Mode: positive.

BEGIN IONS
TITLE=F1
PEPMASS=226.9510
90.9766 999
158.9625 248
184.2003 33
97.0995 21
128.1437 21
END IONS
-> Likely salt cluster ion: C3HO4F3Na3+. Retention 10.5 min.

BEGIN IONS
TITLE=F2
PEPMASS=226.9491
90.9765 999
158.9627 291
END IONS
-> Likely inorganic or metal-containing ion. A better scan would help confirm this. Retention 10.7 min.

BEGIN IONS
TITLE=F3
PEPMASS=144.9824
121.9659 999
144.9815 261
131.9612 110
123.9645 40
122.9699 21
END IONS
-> Likely inorganic or metal-containing ion. Retention 10.9 min.

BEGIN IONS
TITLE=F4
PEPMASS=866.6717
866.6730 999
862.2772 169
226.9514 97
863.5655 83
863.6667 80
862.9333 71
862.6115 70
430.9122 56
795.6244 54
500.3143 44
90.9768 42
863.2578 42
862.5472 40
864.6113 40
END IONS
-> Best ion formula, uncertain: C48H93NNaO10+. Another ion of the same compound would help confirm this. Retention 10.6 min.

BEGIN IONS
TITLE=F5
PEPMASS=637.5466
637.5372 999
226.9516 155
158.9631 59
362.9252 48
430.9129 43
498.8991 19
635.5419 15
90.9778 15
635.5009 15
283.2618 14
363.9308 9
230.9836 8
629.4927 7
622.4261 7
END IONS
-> Likely inorganic or metal-containing ion. Retention 10.9 min.

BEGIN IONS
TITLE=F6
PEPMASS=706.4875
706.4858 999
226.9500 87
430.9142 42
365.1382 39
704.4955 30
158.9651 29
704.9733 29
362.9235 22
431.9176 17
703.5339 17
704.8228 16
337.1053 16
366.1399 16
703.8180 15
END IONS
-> Not annotated. Retention 10.5 min.

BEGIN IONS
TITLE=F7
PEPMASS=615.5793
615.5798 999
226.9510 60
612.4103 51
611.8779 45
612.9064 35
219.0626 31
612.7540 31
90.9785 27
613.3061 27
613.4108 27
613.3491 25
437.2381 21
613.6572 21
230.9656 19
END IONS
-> Best ion formula, uncertain: C38H76N2NaO2+. Another ion of the same compound would help confirm this. Retention 10.8 min.

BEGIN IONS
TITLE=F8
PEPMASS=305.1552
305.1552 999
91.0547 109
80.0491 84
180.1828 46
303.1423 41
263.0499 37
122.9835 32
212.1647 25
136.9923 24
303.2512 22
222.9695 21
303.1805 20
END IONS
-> Small ions: 91.0547 C7H7+, 80.0491 C5H6N+. Often a marker: 91.0547 (benzyl or tropylium); isomers are possible. Retention 10.9 min.

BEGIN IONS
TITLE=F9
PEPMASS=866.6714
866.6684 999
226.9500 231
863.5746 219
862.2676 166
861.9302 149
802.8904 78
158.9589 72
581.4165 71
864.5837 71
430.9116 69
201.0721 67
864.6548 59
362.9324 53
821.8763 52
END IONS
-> Best ion formula, uncertain: C48H93NNaO10+. Another ion of the same compound would help confirm this. Retention 10.6 min.

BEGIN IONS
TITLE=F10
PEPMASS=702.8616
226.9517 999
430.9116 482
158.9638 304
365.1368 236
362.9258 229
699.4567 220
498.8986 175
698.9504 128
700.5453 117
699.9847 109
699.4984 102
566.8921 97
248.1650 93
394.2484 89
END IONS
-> Likely salt cluster ion: C10H6O16F6Na9+. A better scan would help confirm this. Retention 10.5 min.

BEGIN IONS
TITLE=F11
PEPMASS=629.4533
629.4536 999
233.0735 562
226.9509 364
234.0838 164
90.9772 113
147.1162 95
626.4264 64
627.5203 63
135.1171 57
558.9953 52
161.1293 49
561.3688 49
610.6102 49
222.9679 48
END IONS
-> Best ion formula, uncertain: C37H61N2O6+. A better scan would help confirm this. Retention 10.7 min.

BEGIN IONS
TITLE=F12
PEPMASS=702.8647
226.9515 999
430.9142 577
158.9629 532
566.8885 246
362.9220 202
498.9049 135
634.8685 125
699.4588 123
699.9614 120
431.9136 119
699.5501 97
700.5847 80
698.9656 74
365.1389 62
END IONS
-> Likely salt cluster ion: C10H6O16F6Na9+. Retention 11.0 min.

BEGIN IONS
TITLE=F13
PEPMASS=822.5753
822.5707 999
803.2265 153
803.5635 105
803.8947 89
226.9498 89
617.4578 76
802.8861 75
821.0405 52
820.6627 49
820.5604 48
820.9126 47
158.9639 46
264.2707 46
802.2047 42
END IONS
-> No confident match or formula. Retention 10.8 min.

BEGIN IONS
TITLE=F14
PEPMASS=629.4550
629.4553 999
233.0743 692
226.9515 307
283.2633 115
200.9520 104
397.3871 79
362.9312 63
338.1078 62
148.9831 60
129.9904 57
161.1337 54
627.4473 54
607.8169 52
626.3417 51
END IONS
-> Best ion formula, uncertain: C37H61N2O6+. A better scan would help confirm this. Retention 10.8 min.

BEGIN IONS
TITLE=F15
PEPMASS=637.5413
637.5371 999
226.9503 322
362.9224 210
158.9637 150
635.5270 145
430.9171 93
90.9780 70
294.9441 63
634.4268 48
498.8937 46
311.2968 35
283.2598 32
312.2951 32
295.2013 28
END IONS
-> Likely inorganic or metal-containing ion. Retention 10.7 min.

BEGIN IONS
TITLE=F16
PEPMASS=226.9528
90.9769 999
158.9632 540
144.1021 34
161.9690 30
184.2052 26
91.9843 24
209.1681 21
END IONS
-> Likely salt cluster ion: C3HO4F3Na3+. Retention 10.9 min.

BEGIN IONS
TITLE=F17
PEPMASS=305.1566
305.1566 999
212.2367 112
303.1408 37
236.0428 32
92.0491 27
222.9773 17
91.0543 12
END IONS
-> Small ions: 92.0491 C6H6N+, 91.0543 C7H7+. Retention 11.0 min.

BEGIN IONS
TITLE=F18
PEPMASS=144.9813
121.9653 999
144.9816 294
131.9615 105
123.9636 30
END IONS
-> Likely inorganic or metal-containing ion. Retention 11.0 min.

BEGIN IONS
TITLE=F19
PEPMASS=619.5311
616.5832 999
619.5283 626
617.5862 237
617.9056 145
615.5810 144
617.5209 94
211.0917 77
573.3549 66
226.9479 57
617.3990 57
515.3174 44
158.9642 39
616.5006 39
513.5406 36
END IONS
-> Likely inorganic or metal-containing ion. Retention 10.9 min.

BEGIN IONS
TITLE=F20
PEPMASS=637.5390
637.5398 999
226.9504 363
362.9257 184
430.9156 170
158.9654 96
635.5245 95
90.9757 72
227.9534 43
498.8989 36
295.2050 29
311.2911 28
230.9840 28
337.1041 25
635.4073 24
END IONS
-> Likely inorganic or metal-containing ion. Retention 10.7 min.

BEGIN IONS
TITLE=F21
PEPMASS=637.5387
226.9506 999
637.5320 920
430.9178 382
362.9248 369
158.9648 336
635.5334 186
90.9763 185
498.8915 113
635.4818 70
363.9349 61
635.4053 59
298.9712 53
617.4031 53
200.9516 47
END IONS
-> Likely inorganic or metal-containing ion. Retention 10.7 min.

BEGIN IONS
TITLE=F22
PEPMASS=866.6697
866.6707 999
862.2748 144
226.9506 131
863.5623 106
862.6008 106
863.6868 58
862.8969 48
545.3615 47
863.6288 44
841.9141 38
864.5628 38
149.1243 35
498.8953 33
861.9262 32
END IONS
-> Best ion formula, uncertain: C48H93NNaO10+. Another ion of the same compound would help confirm this. Retention 10.6 min.

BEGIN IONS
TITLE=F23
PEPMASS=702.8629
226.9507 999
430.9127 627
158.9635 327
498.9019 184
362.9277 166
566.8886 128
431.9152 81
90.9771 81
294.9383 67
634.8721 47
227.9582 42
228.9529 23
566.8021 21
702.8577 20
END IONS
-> Likely salt cluster ion: C10H6O16F6Na9+. Retention 11.0 min.

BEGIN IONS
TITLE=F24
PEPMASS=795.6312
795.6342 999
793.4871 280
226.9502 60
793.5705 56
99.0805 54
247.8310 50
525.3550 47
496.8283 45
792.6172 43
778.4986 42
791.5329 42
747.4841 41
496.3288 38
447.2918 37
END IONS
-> Small ions: 99.0805 C6H11O+. Retention 10.6 min.

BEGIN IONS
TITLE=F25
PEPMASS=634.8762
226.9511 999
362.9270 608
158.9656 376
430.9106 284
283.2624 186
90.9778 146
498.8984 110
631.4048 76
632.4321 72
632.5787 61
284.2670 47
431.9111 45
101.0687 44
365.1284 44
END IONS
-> Likely inorganic or metal-containing ion. Retention 11.0 min.

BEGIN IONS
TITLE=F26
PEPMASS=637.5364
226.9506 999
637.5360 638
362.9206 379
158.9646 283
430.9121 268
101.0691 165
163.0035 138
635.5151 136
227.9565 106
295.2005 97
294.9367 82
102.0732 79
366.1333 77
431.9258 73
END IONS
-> Likely inorganic or metal-containing ion. Retention 10.6 min.

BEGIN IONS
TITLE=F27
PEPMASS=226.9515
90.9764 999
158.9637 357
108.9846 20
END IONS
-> Likely inorganic or metal-containing ion. Retention 11.0 min.

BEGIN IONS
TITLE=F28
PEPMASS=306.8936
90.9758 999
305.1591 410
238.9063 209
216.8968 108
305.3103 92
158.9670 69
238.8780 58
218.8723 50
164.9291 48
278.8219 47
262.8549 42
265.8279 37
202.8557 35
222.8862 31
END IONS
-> Likely inorganic or metal-containing ion. Retention 11.1 min.

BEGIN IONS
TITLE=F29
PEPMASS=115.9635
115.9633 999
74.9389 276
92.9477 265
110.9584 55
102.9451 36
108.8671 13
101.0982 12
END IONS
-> Likely inorganic or metal-containing ion. Retention 11.1 min.

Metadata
Source: Homo sapiens
Instrument: maXis
Material: feces
Dataset: Danone fermentation study
MassIVE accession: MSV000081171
